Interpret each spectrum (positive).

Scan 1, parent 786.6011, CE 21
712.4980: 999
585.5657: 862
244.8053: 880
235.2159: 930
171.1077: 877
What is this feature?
Ion formula probably C44H85NO8P+. Some main peaks are unassigned, so the spectrum may be mixed. Retention time: 1579 s.

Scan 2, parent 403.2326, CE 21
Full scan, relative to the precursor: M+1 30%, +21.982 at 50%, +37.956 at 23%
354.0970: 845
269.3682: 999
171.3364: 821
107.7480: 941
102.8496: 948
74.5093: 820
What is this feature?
Ion formula probably C20H35O8+. This scan alone may not settle the call. Some main peaks are unassigned, so the spectrum may be mixed. Retention time: 1571 s.

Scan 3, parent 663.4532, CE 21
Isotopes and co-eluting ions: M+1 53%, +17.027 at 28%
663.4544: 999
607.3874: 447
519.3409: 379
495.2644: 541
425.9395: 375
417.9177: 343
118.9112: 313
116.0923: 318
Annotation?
Ion formula probably C42H64O4P+. Retention time: 1576 s.

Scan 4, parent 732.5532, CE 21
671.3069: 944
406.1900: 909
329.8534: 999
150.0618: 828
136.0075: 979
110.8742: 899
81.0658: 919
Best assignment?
Ion formula probably C40H79NO8P+. Some main peaks are unassigned, so the spectrum may be mixed. Retention time: 1578 s.

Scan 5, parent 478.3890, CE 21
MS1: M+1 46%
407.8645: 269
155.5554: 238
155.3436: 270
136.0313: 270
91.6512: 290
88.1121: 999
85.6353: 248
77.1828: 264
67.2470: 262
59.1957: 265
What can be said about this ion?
Ion formula probably C29H52NO4+. Some main peaks are unassigned, so the spectrum may be mixed. Retention time: 1579 s.

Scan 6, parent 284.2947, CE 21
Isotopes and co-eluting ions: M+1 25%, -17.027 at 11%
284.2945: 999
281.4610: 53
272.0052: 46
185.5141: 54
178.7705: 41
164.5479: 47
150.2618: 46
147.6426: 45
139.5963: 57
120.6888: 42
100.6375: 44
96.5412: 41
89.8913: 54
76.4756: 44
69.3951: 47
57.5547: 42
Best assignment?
Ion formula probably C18H38NO+. This scan alone may not settle the call. Retention time: 1575 s.

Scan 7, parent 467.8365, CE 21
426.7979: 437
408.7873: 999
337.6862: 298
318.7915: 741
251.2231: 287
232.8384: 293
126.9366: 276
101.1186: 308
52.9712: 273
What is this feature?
Reads as inorganic or metal-containing ion. Confidence 0.65. Retention time: 1580 s.

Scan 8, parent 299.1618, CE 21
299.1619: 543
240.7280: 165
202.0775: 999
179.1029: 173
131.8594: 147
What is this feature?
Ion formula probably C17H24NaO3+. This ion alone may not settle the call. Some main peaks are unassigned, so the spectrum may be mixed. The spectrum may be mixed. Retention time: 1573 s.

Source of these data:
Sample origin: Homo sapiens; human cytomegalovirus
Acquired on: Thermo Orbitrap Exploris 240
Study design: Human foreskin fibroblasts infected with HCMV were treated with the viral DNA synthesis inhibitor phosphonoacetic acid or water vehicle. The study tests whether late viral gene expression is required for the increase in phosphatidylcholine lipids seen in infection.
Sample: dose: 100 ug/mL; time: 72 hours post infection; method: positive mode, reversed phase C18; treatment: HCMV infection with phosphonoacetic acid; material: cultured primary fibroblast cells; strain: primary human foreskin fibroblasts (HFF)
Dataset: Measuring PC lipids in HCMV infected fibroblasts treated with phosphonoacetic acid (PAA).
